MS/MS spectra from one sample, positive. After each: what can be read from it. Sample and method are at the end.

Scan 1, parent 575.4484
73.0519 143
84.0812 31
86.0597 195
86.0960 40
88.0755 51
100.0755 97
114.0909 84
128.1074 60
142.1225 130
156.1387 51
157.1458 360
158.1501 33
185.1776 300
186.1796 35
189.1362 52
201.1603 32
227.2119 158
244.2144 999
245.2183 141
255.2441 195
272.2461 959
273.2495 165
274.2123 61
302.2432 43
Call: By mass alone: 156.1387 C9H18NO+, 142.1225 C8H16NO+, 128.1074 C7H14NO+, 100.0755 C5H10NO+, 88.0755 C4H10NO+, 86.0597 C4H8NO+. tR 11.5 min.

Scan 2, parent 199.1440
69.0712 61
83.0853 57 C6H11+
123.0908 97 C7H11N2+
127.0874 45
131.0814 56 C5H11N2O2+
140.0948 45
157.0971 58 C7H13N2O2+
163.1220 64 C10H15N2+
163.1486 117
181.1587 52
197.1286 68
199.1440 999 C10H19N2O2+ precursor
Call: Best ion formula, uncertain: C10H19N2O2+. Estimated probability 0.78. tR 11.6 min.

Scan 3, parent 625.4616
95.0340 154 C2H7O4+
108.0418 68 C4H7NNaO+
110.0574 36
122.0576 46 C5H9NNaO+
164.1042 35
178.1204 43 C9H17NNaO+
207.1594 278
208.1633 37
239.1491 156
251.1732 428 C12H24N2NaO2+
252.1760 52
294.2281 99
324.2258 999
325.2289 155
Call: Best ion formula, uncertain: C30H62N6NaO6+. Estimated probability 0.80. tR 11.7 min.

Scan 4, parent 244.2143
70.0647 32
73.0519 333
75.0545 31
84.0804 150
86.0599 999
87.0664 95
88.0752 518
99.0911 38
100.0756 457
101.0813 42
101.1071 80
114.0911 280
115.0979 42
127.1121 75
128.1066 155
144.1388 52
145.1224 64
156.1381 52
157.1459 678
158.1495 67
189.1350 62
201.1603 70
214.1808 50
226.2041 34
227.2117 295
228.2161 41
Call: By mass alone: 101.1071 C5H13N2+. tR 12.3 min.

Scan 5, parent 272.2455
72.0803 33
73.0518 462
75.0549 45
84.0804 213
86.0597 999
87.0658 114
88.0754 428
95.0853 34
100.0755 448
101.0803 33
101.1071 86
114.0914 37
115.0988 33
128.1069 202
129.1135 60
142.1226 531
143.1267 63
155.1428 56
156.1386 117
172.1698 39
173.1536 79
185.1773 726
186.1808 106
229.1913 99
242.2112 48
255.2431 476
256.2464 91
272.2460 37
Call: By mass alone: 101.1071 C5H13N2+. tR 11.6 min.

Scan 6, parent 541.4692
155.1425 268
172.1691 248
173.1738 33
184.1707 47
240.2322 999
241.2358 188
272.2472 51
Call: Tentative formulas, best first: C35H61N2O2+, score 0.16. tR 12.2 min.

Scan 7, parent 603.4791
73.0517 73
86.0598 71 C4H8NO+
100.0754 36
142.1226 89 C8H16NO+
185.1773 297
186.1809 39
229.1913 33
255.2431 165 C15H31N2O+
272.2456 999
273.2486 161
302.2437 47 C15H32N3O3+
Call: Best ion formula, uncertain: C30H63N6O6+. Estimated probability 0.82. tR 11.5 min.
Chance of each structure for C15H31N3O3 [2M+H]+: 0.21 CCCCCCCCCC(=O)NCC(C(C)C)[N+]([O-])=NO (in silico); 0.79 not listed

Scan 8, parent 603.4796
73.0517 69
86.0599 71 C4H8NO+
100.0755 35
142.1226 94 C8H16NO+
185.1774 298
186.1806 33
229.1914 32
255.2433 159 C15H31N2O+
272.2459 999
273.2492 157
302.2439 45 C15H32N3O3+
Call: Best ion formula, uncertain: C30H63N6O6+. Estimated probability 0.82. tR 12.2 min.
Chance of each structure for C15H31N3O3 [2M+H]+: 0.21 CCCCCCCCCC(=O)NCC(C(C)C)[N+]([O-])=NO (in silico); 0.79 not listed

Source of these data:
Organism: Burkholderia cenocepacia
Mass spectrometer: impact II
Strain: K56-2
Extract: ethyl acetate
Medium: M9 minimal medium
Genotype: wild type
Method: positive mode, impact II
Dataset: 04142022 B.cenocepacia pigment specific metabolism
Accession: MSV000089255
